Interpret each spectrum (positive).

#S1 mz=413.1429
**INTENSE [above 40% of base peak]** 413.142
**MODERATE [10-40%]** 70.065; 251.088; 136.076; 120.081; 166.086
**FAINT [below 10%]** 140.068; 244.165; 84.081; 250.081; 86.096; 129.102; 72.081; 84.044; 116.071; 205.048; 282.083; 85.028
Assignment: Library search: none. No confident formula. Fragments with one fitting formula: 120.081 C8H10N+, 116.071 C5H10NO2+, 86.096 C5H12N+, 85.028 C4H5O2+, 84.081 C5H10N+, 84.044 C4H6NO+, 72.081 C4H10N+, 70.065 C4H8N+. Often a marker: 120.081 (phenylalanine immonium), 86.096 (leucine or isoleucine immonium), 84.081 (lysine or pipecolate immonium); isomers are possible. Retention 32 s.

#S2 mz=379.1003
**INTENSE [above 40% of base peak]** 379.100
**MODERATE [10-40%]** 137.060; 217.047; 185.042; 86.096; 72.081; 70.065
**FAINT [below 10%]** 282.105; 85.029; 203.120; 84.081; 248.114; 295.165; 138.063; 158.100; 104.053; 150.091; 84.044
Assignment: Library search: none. No confident formula. Neutral losses: C6H10O5 to 217.047. Fragments with one fitting formula: 86.096 C5H12N+, 85.029 C4H5O2+, 84.081 C5H10N+, 84.044 C4H6NO+, 72.081 C4H10N+, 70.065 C4H8N+. Often a marker: 86.096 (leucine or isoleucine immonium), 84.081 (lysine or pipecolate immonium), 70.065 (proline immonium); isomers are possible. Retention 37 s.

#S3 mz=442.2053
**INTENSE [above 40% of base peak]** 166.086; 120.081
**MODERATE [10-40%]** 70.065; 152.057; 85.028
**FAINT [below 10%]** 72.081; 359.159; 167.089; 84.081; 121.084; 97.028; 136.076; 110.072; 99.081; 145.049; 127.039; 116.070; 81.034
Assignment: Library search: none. No confident formula. Fragments with one fitting formula: 120.081 C8H10N+, 85.028 C4H5O2+, 84.081 C5H10N+, 72.081 C4H10N+, 70.065 C4H8N+. Often a marker: 120.081 (phenylalanine immonium); isomers are possible. Retention 37 s.

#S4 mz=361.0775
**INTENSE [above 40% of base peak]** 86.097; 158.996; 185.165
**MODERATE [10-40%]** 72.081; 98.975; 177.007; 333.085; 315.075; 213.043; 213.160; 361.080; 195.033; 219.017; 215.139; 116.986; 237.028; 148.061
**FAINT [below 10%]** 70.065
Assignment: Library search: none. No confident formula. Fragments with one fitting formula: 86.097 C5H12N+, 72.081 C4H10N+, 70.065 C4H8N+. Often a marker: 86.097 (leucine or isoleucine immonium); isomers are possible. Retention 38 s.

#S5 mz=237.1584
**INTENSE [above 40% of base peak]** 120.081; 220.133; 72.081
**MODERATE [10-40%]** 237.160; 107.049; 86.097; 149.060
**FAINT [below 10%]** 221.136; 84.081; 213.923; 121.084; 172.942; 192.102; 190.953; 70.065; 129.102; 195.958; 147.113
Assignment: [M+H]+ of C13H20N2O2; best candidate, uncertain: N-(4-aminobutyl)-3-(4-hydroxyphenyl)propanimidic acid, NCCCCNC(=O)CCc1ccc(O)cc1. (p = 0.62). Retention 41 s.
Peak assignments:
  70.065 C4H8N+ (loss of C9H13NO2)
  72.081 C4H10N+ (loss of C9H11NO2)
  84.081 C5H10N+ (loss of C8H11NO2)
  86.097 C5H12N+ (loss of C8H9NO2)
  107.049 C7H7O+ (loss of C6H14N2O)
  120.081 C8H10N+ (loss of C5H11NO2)
  129.102 C6H13N2O+ (loss of C7H8O)
  149.060 C9H9O2+ (loss of C4H12N2)
  192.102 C11H14NO2+ (loss of C2H7N)
  220.133 C13H18NO2+ (loss of NH3)
  237.160 precursor
Structure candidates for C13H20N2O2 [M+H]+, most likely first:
  N-(4-aminobutyl)-3-(4-hydroxyphenyl)propanimidic acid, NCCCCNC(=O)CCc1ccc(O)cc1: 62%
  N-(4-aminobutyl)-3-(2-hydroxyphenyl)propanamide, NCCCCNC(=O)CCc1ccccc1O: 5%
  something else: 33%

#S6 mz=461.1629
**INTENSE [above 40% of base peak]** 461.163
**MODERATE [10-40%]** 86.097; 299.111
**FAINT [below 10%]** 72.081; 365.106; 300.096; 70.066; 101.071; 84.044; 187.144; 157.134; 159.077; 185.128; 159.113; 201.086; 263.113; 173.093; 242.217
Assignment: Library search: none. No confident formula. Neutral losses: C6H10O5 to 299.111. Fragments with one fitting formula: 101.071 C4H9N2O+, 86.097 C5H12N+, 84.044 C4H6NO+, 72.081 C4H10N+, 70.066 C4H8N+. Often a marker: 86.097 (leucine or isoleucine immonium), 84.044 (glutamate or glutamine fragment), 70.066 (proline immonium); isomers are possible. Retention 42 s.

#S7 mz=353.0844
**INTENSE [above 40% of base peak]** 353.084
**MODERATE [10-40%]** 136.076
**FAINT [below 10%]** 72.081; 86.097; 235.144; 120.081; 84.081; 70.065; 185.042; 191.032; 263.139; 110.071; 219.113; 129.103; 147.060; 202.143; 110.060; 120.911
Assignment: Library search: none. No confident formula. Neutral losses: C6H10O5 to 191.032. Fragments with one fitting formula: 129.103 C6H13N2O+, 120.081 C8H10N+, 86.097 C5H12N+, 84.081 C5H10N+, 72.081 C4H10N+, 70.065 C4H8N+. Often a marker: 120.081 (phenylalanine immonium), 86.097 (leucine or isoleucine immonium), 84.081 (lysine or pipecolate immonium); isomers are possible. Retention 45 s.

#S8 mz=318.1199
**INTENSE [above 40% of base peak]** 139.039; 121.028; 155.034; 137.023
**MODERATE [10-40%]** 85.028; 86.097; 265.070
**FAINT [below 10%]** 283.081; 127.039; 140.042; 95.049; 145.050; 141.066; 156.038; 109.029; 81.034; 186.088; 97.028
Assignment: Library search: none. Candidate ion formulas, none certain: C14H16N5O4+, score 0.16; C13H20NO8+, score 0.10. Fragments with one fitting formula: 141.066 C6H9N2O2+, 86.097 C5H12N+, 85.028 C4H5O2+. Often a marker: 86.097 (leucine or isoleucine immonium); isomers are possible. Retention 49 s.

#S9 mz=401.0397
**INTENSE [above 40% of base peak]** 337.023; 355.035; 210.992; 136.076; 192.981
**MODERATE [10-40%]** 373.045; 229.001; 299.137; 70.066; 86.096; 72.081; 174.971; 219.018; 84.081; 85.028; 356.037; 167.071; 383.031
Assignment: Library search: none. Candidate ion formulas, none certain: C13H13N4O9S+, score 0.15. Neutral losses: H2O to 383.031, CO to 373.045, CH2O2 to 355.035, CH2O2 + H2O to 337.023. Fragments with one fitting formula: 86.096 C5H12N+, 85.028 C4H5O2+, 84.081 C5H10N+, 72.081 C4H10N+, 70.066 C4H8N+. Often a marker: 86.096 (leucine or isoleucine immonium), 84.081 (lysine or pipecolate immonium), 70.066 (proline immonium); isomers are possible. Retention 49 s.

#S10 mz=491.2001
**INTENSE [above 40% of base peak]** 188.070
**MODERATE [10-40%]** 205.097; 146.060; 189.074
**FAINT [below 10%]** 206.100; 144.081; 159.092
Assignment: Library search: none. Candidate ion formulas, none certain: C28H31N2O4S+, score 0.09. Retention 58 s.

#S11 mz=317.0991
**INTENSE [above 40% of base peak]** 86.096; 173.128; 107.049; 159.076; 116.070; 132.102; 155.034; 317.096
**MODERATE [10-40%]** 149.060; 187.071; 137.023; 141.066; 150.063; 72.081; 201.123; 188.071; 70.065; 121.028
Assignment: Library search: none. Candidate ion formulas, none certain: C12H17N2O8+, score 0.13. Fragments with one fitting formula: 141.066 C6H9N2O2+, 116.070 C5H10NO2+, 86.096 C5H12N+, 72.081 C4H10N+, 70.065 C4H8N+. Often a marker: 86.096 (leucine or isoleucine immonium), 70.065 (proline immonium); isomers are possible. Retention 60 s.

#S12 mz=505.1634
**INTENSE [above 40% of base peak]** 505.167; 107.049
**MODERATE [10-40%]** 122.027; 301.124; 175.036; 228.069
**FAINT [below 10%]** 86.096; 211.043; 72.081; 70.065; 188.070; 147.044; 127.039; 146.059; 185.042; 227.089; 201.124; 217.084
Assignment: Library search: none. No confident formula. Fragments with one fitting formula: 86.096 C5H12N+, 72.081 C4H10N+, 70.065 C4H8N+. Often a marker: 86.096 (leucine or isoleucine immonium); isomers are possible. Retention 61 s.

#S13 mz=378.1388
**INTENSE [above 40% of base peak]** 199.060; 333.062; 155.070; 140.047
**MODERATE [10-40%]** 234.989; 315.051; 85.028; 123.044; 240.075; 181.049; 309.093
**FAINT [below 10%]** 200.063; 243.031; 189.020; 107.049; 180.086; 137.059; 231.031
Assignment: [M+NH4]+ of C15H20O10; probably Glucosyringic acid, COc1cc(C(=O)O)cc(OC)c1OC1OC(CO)C(O)C(O)C1O or a near isomer. Class: Tannins. (p = 0.86). Retention 61 s.
Peak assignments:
  85.028 C4H5O2+
  107.049 C7H7O+
  123.044 C7H7O2+
  137.059 C8H9O2+
  140.047 C7H8O3+•
  155.070 C8H11O3+
  180.086 C6H14NO5+ (loss of C9H10O5)
  181.049 C9H9O4+ (loss of C6H15NO6)
  199.060 C9H11O5+ (loss of C6H13NO5)
Structure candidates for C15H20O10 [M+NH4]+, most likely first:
  Glucosyringic acid, COc1cc(C(=O)O)cc(OC)c1OC1OC(CO)C(O)C(O)C1O: 37%
  Benzoic acid + 1O, 2MeO, O-Hex, COc1cc(C(=O)OC2OC(CO)C(O)C(O)C2O)cc(OC)c1O: 12%
  something else: 51%

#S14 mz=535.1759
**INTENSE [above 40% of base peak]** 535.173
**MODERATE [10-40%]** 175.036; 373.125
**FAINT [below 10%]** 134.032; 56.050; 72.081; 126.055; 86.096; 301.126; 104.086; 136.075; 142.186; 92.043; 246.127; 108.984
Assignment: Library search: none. No confident formula. Neutral losses: C6H10O5 to 373.125. Fragments with one fitting formula: 86.096 C5H12N+, 72.081 C4H10N+, 56.050 C3H6N+. Often a marker: 86.096 (leucine or isoleucine immonium); isomers are possible. Retention 67 s.

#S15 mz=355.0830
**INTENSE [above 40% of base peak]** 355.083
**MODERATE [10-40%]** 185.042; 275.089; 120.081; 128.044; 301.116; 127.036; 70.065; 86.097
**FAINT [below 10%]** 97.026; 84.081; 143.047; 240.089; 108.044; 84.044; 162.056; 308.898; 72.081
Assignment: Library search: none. No confident formula. Fragments with one fitting formula: 120.081 C8H10N+, 86.097 C5H12N+, 84.081 C5H10N+, 84.044 C4H6NO+, 72.081 C4H10N+, 70.065 C4H8N+. Often a marker: 120.081 (phenylalanine immonium), 86.097 (leucine or isoleucine immonium), 84.081 (lysine or pipecolate immonium); isomers are possible. Retention 67 s.

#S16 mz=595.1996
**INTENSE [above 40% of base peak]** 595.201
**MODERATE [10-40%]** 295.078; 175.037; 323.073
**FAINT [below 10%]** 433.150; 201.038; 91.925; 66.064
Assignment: Tentative composition C26H36NaO14+. (p = 0.83). Retention 70 s.
Peak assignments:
  175.037 C8H8NaO3+
  201.038 C6H10NaO6+
  295.078 C12H16NaO7+
  323.073 C13H16NaO8+
  433.150 C22H25O9+ (loss of C4H11NaO5)
  595.201 precursor

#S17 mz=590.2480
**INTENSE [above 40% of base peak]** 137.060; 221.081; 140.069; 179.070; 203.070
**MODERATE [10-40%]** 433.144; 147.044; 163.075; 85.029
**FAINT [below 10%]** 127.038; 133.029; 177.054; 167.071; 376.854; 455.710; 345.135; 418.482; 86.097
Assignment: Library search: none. No confident formula. Fragments with one fitting formula: 86.097 C5H12N+, 85.029 C4H5O2+. Retention 73 s.

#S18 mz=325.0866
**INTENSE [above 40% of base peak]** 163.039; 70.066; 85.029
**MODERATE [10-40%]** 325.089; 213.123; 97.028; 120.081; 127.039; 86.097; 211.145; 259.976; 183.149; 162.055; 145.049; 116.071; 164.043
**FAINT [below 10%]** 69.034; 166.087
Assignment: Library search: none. No confident formula. Fragments with one fitting formula: 120.081 C8H10N+, 116.071 C5H10NO2+, 86.097 C5H12N+, 85.029 C4H5O2+, 70.066 C4H8N+, 69.034 C4H5O+. Often a marker: 120.081 (phenylalanine immonium), 86.097 (leucine or isoleucine immonium), 70.066 (proline immonium); isomers are possible. Retention 75 s.

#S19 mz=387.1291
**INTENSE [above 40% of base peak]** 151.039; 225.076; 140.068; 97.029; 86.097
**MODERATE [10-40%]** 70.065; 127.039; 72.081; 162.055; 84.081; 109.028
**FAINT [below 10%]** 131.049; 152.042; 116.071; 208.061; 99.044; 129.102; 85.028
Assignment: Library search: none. Candidate ion formulas, none certain: C18H19N4O6+, score 0.26. Neutral losses: C6H10O5 to 225.076. Fragments with one fitting formula: 116.071 C5H10NO2+, 86.097 C5H12N+, 85.028 C4H5O2+, 84.081 C5H10N+, 72.081 C4H10N+, 70.065 C4H8N+. Often a marker: 86.097 (leucine or isoleucine immonium), 84.081 (lysine or pipecolate immonium), 70.065 (proline immonium); isomers are possible. Retention 78 s.

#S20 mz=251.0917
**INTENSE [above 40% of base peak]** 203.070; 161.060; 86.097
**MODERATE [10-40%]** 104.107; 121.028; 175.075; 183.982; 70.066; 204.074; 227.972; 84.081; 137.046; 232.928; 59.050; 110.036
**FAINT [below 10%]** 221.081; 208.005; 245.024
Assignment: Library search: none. No confident formula. Fragments with one fitting formula: 104.107 C5H14NO+, 86.097 C5H12N+, 84.081 C5H10N+, 70.066 C4H8N+, 59.050 C3H7O+. Often a marker: 104.107 (choline), 86.097 (leucine or isoleucine immonium), 84.081 (lysine or pipecolate immonium); isomers are possible. Retention 78 s.

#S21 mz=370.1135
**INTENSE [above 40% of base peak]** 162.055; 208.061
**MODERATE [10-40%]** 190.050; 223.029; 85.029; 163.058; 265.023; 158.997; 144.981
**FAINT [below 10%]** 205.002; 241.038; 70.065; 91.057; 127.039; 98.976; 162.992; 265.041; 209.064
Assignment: Tentative composition C16H20NO9+. (p = 0.83). Retention 81 s.
Peak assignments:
  70.065 C4H8N+
  85.029 C4H5O2+
  127.039 C6H7O3+
  162.055 C9H8NO2+
  190.050 C10H8NO3+ (loss of C6H12O6)
  208.061 C10H10NO4+ (loss of C6H10O5)
  265.023 C11H7NO7+•

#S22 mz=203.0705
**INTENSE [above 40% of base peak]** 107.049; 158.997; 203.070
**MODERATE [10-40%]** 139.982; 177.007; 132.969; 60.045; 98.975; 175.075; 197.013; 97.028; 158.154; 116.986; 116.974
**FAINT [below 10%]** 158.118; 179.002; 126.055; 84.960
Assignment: Tentative composition C12H11O3+. Much of the strong signal is not assigned to this ion. Retention 82 s.

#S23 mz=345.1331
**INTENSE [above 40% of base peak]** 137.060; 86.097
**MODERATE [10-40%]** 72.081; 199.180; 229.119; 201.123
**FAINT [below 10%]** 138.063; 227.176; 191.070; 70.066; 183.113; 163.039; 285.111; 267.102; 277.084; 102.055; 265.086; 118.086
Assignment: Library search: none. No confident formula. Fragments with one fitting formula: 86.097 C5H12N+, 72.081 C4H10N+, 70.066 C4H8N+. Often a marker: 86.097 (leucine or isoleucine immonium); isomers are possible. Retention 84 s.

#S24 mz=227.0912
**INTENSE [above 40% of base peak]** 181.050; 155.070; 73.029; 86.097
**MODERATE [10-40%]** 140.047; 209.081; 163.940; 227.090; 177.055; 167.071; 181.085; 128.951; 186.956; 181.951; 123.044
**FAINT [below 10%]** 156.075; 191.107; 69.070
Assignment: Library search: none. No confident formula. Neutral losses: H2O to 209.081, CH2O2 to 181.085, C2H6O to 181.050, C2H4O2 to 167.071. Fragments with one fitting formula: 73.029 C3H5O2+, 69.070 C5H9+. Retention 85 s.

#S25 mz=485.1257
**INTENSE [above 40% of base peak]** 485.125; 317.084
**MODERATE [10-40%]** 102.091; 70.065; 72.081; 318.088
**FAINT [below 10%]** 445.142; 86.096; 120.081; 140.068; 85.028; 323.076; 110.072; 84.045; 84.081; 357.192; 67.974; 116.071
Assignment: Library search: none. No confident formula. Fragments with one fitting formula: 86.096 C5H12N+, 72.081 C4H10N+, 70.065 C4H8N+. Often a marker: 70.065 (proline immonium); isomers are possible. Retention 86 s.

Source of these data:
Species: Mus musculus
Acquired on: Q Exactive
Strain: C57BL/6N
Material: feces
Method: C18 UHPLC, Q Exactive, positive mode
Data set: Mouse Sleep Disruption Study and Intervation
Tags: Sleep Disruption
Accession: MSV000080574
